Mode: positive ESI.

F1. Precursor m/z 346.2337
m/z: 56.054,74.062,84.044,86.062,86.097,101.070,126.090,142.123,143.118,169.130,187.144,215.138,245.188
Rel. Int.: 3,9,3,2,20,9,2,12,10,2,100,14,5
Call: Tentatively Thr-Ile-Leu, CCC(C)C(NC(=O)C(N)C(C)O)C(=O)NC(CC(C)C)C(=O)O or a related isomer (C16H31N3O5, [M+H]+). Observed at 630 s.
Ranked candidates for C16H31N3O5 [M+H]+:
Thr-Ile-Leu, CCC(C)C(NC(=O)C(N)C(C)O)C(=O)NC(CC(C)C)C(=O)O: 0.04
Thr-Ile-Ile, CCC(C)C(NC(=O)C(NC(=O)C(N)C(C)O)C(C)CC)C(=O)O: 0.04
Thr-Leu-Leu, CC(C)CC(NC(=O)C(CC(C)C)NC(=O)C(N)C(C)O)C(=O)O: 0.04
Thr-Leu-Ile, CCC(C)C(NC(=O)C(CC(C)C)NC(=O)C(N)C(C)O)C(=O)O: 0.04
not listed: 0.84

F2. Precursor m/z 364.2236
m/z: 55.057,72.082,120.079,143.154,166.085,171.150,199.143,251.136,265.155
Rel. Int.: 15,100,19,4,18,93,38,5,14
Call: Ion formula C19H30N3O4+; adduct and structure open. Class: Polypeptides. Observed at 649 s.

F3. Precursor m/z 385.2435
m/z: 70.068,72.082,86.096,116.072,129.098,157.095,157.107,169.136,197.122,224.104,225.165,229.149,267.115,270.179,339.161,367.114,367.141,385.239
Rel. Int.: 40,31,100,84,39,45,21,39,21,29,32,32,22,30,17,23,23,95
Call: By mass alone: 86.096 C5H12N+, 72.082 C4H10N+. Commonly read as 86.096 (leucine or isoleucine immonium), though other structures fit. Observed at 631 s.

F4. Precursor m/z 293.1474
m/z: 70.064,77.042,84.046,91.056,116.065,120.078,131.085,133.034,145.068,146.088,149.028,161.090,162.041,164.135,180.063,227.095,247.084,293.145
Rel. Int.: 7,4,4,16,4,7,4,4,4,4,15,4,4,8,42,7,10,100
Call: Ion formula probably C13H22N2NaO4+. A better scan would help confirm this. Observed at 632 s.

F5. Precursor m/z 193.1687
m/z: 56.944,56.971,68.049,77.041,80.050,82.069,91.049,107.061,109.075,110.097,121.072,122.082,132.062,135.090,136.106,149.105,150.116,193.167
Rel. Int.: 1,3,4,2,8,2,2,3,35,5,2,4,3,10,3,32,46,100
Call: By mass alone: 110.097 C7H12N+, 80.050 C5H6N+. Observed at 648 s.

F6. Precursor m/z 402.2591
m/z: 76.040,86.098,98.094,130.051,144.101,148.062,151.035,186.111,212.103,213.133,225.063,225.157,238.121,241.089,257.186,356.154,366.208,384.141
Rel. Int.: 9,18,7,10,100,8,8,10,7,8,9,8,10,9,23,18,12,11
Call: Ion formula probably C19H36N3O6+. Observed at 641 s.

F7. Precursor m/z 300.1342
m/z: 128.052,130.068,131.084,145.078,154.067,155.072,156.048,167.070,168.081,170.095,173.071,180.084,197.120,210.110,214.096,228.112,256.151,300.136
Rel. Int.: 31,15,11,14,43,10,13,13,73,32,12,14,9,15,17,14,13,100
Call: Ion formula probably C16H18N3O3+. Observed at 632 s.

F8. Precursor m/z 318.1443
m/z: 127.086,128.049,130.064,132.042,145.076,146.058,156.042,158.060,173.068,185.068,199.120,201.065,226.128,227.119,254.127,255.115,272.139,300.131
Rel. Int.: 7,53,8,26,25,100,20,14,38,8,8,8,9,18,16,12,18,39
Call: Precursor loses CH2O2 to 272.139, CH2O2 + H2O to 254.127. Ion C16H20N3O4+, likely [M+H]+ of C16H19N3O4; structure open. Observed at 633 s.

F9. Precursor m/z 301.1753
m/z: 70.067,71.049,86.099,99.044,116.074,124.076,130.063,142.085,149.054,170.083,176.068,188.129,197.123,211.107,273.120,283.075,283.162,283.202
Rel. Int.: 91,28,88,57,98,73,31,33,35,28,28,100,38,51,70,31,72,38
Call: Ion C14H25N2O5+, likely [M+H]+ of C14H24N2O5; structure open. Observed at 644 s.

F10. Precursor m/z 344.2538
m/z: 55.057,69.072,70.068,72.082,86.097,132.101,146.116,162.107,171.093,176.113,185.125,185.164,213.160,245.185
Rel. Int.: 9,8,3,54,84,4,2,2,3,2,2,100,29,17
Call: Tentatively Val-Leu-Ile, CCC(C)C(NC(=O)C(CC(C)C)NC(=O)C(N)C(C)C)C(=O)O or a related isomer (C17H33N3O4, [M+H]+). Class: Polypeptides. Observed at 643 s.
Ranked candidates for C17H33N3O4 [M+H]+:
Val-Ile-Ile, CCC(C)C(NC(=O)C(NC(=O)C(N)C(C)C)C(C)CC)C(=O)O: 0.06
Val-Ile-Leu, CCC(C)C(NC(=O)C(N)C(C)C)C(=O)NC(CC(C)C)C(=O)O: 0.04
Val-Leu-Ile, CCC(C)C(NC(=O)C(CC(C)C)NC(=O)C(N)C(C)C)C(=O)O: 0.03
not listed: 0.87

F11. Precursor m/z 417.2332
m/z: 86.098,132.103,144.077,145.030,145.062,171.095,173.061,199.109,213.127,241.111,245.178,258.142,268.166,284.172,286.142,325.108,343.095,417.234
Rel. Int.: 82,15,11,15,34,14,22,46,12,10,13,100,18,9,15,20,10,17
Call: By mass alone: 86.098 C5H12N+. Commonly read as 86.098 (leucine or isoleucine immonium), though other structures fit. Observed at 635 s.

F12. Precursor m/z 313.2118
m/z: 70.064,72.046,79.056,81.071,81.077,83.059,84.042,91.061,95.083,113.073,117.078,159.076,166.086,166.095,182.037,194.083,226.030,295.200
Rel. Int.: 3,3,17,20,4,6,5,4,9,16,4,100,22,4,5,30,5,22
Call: By mass alone: 159.076 C6H11N2O3+, 81.071 C6H9+. Candidate ion formulas, none certain: C16H29N2O4+, score 0.84. The first would be C16H28N2O4 as [M+H]+. Observed at 645 s.

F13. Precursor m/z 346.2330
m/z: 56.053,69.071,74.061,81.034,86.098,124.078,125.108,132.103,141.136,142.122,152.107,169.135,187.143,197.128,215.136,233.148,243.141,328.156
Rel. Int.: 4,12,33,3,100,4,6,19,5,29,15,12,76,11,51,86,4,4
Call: Ion formula C16H32N3O5+; adduct and structure open. Class: Polypeptides. Observed at 645 s.

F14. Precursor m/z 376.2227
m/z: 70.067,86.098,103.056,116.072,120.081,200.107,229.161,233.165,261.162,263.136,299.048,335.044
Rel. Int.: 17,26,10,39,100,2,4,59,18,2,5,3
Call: Ion C20H30N3O4+, likely [M+H]+ of C20H29N3O4; structure open. A better scan would help confirm this. Observed at 648 s.
Ranked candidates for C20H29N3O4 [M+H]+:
Leu-Phe-Pro, CC(C)CC(N)C(=O)NC(Cc1ccccc1)C(=O)N1CCCC1C(=O)O: 0.25
Ile-Phe-Pro, CCC(C)C(N)C(=O)NC(Cc1ccccc1)C(=O)N1CCCC1C(=O)O: 0.15
CC(C)CC(N)C(=O)NC(Cc1ccccc1)C(=O)NCC(=O)C1(C)CO1: 0.05
Phe-Leu-Pro, CC(C)CC(NC(=O)C(N)Cc1ccccc1)C(=O)N1CCCC1C(=O)O: 0.03
Phe-Ile-Pro, CCC(C)C(NC(=O)C(N)Cc1ccccc1)C(=O)N1CCCC1C(=O)O: 0.03
not listed: 0.49

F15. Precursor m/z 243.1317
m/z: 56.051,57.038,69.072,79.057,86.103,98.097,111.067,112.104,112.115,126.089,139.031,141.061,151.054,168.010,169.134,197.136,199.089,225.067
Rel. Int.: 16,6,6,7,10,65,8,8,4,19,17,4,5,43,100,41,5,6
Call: Ion formula probably C11H19N2O4+. Possibly formed in the source. Observed at 643 s.

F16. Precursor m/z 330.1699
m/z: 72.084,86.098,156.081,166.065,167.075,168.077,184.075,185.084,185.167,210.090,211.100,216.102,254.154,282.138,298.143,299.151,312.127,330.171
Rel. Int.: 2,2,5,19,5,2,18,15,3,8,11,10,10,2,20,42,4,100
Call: Precursor loses CH4O to 298.143. By mass alone: 156.081 C11H10N+. Candidate ion formulas, none certain: C19H24NO4+, score 0.83. Observed at 643 s.

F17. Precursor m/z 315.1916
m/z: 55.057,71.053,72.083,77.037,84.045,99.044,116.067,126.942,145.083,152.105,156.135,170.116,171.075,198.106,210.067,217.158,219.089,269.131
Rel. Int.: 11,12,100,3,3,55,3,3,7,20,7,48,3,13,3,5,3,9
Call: Ion C15H27N2O5+, likely [M+H]+ of C15H26N2O5; structure open. Much of the strong signal is not assigned to this ion. Observed at 638 s.

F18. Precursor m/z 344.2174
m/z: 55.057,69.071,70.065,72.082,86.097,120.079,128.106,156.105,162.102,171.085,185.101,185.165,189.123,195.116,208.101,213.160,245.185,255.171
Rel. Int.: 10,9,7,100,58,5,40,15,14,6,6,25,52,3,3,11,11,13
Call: Ion C16H30N3O5+, likely [M+H]+ of C16H29N3O5; structure open. Observed at 638 s.

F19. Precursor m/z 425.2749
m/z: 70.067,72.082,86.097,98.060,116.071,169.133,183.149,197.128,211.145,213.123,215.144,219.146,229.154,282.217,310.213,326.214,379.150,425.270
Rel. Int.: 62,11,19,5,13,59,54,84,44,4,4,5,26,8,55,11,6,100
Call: By mass alone: 116.071 C5H10NO2+, 86.097 C5H12N+. Commonly read as 86.097 (leucine or isoleucine immonium), though other structures fit. Observed at 632 s.

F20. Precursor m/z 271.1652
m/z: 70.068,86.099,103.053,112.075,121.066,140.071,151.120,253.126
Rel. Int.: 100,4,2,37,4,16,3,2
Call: Ion formula probably C13H23N2O4+. A better scan would help confirm this. Much of the strong signal is not assigned to this ion. Observed at 632 s.

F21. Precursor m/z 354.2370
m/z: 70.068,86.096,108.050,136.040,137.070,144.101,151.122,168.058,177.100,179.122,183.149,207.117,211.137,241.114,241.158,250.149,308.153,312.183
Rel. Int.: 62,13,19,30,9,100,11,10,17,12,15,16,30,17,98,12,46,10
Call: Ion C18H32N3O4+, likely [M+H]+ of C18H31N3O4; structure open. Observed at 635 s.

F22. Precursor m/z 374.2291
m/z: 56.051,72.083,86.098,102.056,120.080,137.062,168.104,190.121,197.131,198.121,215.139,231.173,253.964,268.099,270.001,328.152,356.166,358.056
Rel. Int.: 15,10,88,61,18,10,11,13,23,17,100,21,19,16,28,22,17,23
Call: By mass alone: 102.056 C4H8NO2+. Observed at 647 s.

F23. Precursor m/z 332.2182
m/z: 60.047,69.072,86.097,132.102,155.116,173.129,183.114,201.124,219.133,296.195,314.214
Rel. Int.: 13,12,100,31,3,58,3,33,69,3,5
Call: Tentatively Leu-Ser-Ile, CCC(C)C(NC(=O)C(CO)NC(=O)C(N)CC(C)C)C(=O)O or a related isomer (C15H29N3O5, [M+H]+). Observed at 634 s.
Ranked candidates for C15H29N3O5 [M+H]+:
Ile-Ser-Ile, CCC(C)C(N)C(=O)NC(CO)C(=O)NC(C(=O)O)C(C)CC: 0.11
Leu-Ser-Leu, CC(C)CC(N)C(=O)NC(CO)C(=O)NC(CC(C)C)C(=O)O: 0.06
Ile-Ser-Leu, CCC(C)C(N)C(=O)NC(CO)C(=O)NC(CC(C)C)C(=O)O: 0.04
Leu-Ser-Ile, CCC(C)C(NC(=O)C(CO)NC(=O)C(N)CC(C)C)C(=O)O: 0.04
not listed: 0.75

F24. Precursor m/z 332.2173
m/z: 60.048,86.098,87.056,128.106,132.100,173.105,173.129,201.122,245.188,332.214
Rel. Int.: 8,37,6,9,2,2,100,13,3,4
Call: Tentatively Ser-Ile-Leu, CCC(C)C(NC(=O)C(N)CO)C(=O)NC(CC(C)C)C(=O)O or a related isomer (C15H29N3O5, [M+H]+). Class: Carboxylic acids and derivatives. Observed at 645 s.
Ranked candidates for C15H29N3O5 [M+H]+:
Ser-Ile-Ile, CCC(C)C(NC(=O)C(NC(=O)C(N)CO)C(C)CC)C(=O)O: 0.16
Ser-Ile-Leu, CCC(C)C(NC(=O)C(N)CO)C(=O)NC(CC(C)C)C(=O)O: 0.10
Ser-Leu-Leu, CC(C)CC(NC(=O)C(CC(C)C)NC(=O)C(N)CO)C(=O)O: 0.04
Ser-Leu-Ile, CCC(C)C(NC(=O)C(CC(C)C)NC(=O)C(N)CO)C(=O)O: 0.04
not listed: 0.66

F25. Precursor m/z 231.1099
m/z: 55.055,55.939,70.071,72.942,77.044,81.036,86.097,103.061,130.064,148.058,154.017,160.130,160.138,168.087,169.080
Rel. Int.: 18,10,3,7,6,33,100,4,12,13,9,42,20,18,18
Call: By mass alone: 86.097 C5H12N+, 55.055 C4H7+. Commonly read as 86.097 (leucine or isoleucine immonium), though other structures fit. Observed at 642 s.

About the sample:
Source given for the study: vinegar
Instrument: Agilent 5977B,  TripleTOF5600
Material: commercial vinegar
Data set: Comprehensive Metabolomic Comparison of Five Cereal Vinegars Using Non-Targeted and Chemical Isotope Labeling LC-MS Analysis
